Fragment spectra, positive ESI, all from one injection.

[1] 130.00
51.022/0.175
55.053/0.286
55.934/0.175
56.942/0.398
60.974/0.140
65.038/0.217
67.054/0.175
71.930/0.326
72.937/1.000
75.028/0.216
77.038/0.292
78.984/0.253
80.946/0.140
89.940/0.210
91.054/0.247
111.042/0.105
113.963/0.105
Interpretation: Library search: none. No formula scored well. RT 1.3 min.

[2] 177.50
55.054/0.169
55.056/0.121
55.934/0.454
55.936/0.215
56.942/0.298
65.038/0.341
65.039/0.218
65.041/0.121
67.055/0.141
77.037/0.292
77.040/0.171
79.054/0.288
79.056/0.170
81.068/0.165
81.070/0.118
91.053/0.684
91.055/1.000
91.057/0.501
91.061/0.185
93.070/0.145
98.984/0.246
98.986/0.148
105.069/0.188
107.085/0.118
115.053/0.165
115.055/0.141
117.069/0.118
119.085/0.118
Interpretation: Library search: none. No formula scored well. RT 4.8 min.

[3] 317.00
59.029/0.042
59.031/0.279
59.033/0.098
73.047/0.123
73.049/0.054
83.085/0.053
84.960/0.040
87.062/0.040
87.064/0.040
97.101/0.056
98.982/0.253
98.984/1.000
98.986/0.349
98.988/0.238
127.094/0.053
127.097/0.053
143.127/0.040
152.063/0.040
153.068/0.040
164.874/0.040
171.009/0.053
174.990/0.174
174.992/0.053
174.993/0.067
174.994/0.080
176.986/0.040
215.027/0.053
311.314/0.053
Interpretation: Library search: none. No formula scored well. Fragments with one fitting formula: 97.101 C7H13+, 83.085 C6H11+. RT 1.8 min.

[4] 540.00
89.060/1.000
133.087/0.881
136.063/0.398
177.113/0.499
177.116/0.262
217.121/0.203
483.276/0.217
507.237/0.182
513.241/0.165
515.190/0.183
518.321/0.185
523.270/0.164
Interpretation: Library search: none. No formula scored well. Fragments with one fitting formula: 89.060 C4H9O2+. RT 9.1 min.

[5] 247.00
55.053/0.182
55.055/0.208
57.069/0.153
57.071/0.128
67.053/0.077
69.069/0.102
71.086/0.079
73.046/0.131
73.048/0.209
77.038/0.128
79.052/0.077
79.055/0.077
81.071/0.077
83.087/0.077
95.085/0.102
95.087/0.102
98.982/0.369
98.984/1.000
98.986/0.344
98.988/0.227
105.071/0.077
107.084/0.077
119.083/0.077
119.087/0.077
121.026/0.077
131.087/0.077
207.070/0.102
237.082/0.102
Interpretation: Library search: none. No formula scored well. Fragments with one fitting formula: 77.038 C6H5+, 55.055 C4H7+. RT 19.2 min.

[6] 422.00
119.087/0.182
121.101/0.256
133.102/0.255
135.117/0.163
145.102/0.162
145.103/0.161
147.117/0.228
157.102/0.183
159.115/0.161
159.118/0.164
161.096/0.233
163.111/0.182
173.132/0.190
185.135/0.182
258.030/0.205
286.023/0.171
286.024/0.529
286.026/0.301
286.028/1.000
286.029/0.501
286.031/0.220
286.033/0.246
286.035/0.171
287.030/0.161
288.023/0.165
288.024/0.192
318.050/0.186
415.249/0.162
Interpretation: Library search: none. No formula scored well. Fragments with one fitting formula: 173.132 C13H17+, 161.096 C11H13O+, 147.117 C11H15+, 135.117 C10H15+. RT 12.0 min.

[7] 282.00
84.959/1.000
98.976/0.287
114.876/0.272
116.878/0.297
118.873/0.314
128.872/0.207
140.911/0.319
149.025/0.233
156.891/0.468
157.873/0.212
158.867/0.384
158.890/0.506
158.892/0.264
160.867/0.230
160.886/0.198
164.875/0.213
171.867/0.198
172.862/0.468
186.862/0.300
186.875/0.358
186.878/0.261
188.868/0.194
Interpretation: Likely inorganic or metal-containing ion. A better scan would help confirm this. (p = 0.78). RT 23.1 min.

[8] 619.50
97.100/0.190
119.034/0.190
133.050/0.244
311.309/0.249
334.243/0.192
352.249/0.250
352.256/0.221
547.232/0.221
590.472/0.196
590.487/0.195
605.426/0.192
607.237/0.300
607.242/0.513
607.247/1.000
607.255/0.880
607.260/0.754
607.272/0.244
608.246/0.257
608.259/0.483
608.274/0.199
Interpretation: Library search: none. No formula scored well. Fragments with one fitting formula: 133.050 C5H9O4+, 119.034 C4H7O4+. RT 18.3 min.

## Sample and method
Organism listed for the study: Water
Material: river water passive sampler extract
Method: in-house method, reversed-phase LC-HRMS
Keywords: Network
